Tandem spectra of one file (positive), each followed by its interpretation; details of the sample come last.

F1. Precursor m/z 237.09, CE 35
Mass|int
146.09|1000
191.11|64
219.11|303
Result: Tentative composition C11H13N2O4+. The call may need more than this one scan. Retention 795 s.

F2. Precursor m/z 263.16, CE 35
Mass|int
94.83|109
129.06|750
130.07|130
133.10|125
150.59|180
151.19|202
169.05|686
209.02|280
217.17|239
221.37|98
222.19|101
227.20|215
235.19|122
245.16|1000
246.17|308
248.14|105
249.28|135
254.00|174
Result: Tentative composition C16H23O3+. The call may need more than this one scan. Retention 815 s.

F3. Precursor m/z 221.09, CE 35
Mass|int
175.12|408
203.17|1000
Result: Tentative composition C11H13N2O3+. The call may need more than this one scan. Retention 819 s.

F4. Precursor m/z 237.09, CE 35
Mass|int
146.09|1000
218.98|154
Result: Tentative composition C11H13N2O4+. The call may need more than this one scan. Retention 819 s.

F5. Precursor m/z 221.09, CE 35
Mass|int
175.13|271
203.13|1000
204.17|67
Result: Tentative composition C11H13N2O3+. The call may need more than this one scan. Retention 820 s.

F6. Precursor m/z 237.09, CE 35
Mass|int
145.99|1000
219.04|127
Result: Tentative composition C11H13N2O4+. The call may need more than this one scan. Retention 821 s.

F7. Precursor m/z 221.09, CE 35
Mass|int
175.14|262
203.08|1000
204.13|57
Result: Tentative composition C11H13N2O3+. The call may need more than this one scan. Retention 822 s.

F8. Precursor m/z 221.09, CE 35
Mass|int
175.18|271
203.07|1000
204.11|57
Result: Tentative composition C11H13N2O3+. The call may need more than this one scan. Retention 824 s.

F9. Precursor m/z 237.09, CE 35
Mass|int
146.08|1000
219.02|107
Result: Tentative composition C11H13N2O4+. The call may need more than this one scan. Retention 825 s.

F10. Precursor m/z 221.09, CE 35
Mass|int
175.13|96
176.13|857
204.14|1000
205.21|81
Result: Tentative composition C11H13N2O3+. The call may need more than this one scan. Retention 825 s.

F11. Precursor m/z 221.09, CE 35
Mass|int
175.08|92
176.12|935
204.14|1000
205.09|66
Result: Tentative composition C11H13N2O3+. The call may need more than this one scan. Retention 827 s.

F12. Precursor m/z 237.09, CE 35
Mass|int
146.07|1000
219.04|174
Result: Tentative composition C11H13N2O4+. The call may need more than this one scan. Estimated probability 0.74. Retention 827 s.

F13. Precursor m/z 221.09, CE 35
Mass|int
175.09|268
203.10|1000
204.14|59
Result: Tentative composition C11H13N2O3+. The call may need more than this one scan. Retention 828 s.

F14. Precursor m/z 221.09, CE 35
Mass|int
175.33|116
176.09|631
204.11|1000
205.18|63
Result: Tentative composition C11H13N2O3+. The call may need more than this one scan. Retention 828 s.

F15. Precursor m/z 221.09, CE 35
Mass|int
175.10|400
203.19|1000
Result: Tentative composition C11H13N2O3+. The call may need more than this one scan. Retention 832 s.

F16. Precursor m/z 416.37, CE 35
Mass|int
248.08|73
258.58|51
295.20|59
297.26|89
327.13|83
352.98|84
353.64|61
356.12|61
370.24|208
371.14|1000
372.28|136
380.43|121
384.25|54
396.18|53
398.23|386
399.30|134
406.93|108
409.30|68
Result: Tentative composition C24H50NO4+. The call may need more than this one scan. Retention 887 s.

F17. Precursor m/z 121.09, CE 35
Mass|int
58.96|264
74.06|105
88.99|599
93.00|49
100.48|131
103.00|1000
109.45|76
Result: Tentative composition C5H13O3+. The call may need more than this one scan. Retention 903 s.

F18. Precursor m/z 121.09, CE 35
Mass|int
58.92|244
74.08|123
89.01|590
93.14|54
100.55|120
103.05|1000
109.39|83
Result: Tentative composition C5H13O3+. The call may need more than this one scan. Retention 904 s.

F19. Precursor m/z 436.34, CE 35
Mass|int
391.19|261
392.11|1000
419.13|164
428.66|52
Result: Tentative composition C26H46NO4+. The call may need more than this one scan. Retention 907 s.

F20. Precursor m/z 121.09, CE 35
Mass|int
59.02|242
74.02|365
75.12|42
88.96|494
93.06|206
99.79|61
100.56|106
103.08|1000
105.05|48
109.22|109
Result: Tentative composition C5H13O3+. The call may need more than this one scan. Retention 909 s.

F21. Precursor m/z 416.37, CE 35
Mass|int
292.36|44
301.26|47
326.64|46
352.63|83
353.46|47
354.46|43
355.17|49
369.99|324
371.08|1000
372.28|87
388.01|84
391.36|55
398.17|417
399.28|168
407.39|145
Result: Tentative composition C24H50NO4+. The call may need more than this one scan. Retention 911 s.

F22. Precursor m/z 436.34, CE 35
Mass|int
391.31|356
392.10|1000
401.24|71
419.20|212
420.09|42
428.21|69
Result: Tentative composition C26H46NO4+. The call may need more than this one scan. Retention 912 s.

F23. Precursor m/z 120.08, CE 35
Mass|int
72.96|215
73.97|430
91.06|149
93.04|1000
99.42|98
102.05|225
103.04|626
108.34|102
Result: Tentative composition C8H10N+. The call may need more than this one scan. Retention 916 s.

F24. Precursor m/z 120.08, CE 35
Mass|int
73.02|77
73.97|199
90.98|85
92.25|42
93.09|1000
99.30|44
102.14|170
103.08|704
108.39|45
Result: Tentative composition C8H10N+. The call may need more than this one scan. Retention 917 s.

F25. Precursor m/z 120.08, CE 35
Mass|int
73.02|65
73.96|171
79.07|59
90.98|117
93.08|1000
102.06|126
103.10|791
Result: Tentative composition C8H10N+. The call may need more than this one scan. Retention 919 s.

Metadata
Listed for the study as a whole: Medicago truncatula, blank sample
Instrument: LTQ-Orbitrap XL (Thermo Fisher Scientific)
This injection: treatment: 13C-labeled; tissue: shoot; cultivar: Jemalong A17; organism: Medicago truncatula
Project: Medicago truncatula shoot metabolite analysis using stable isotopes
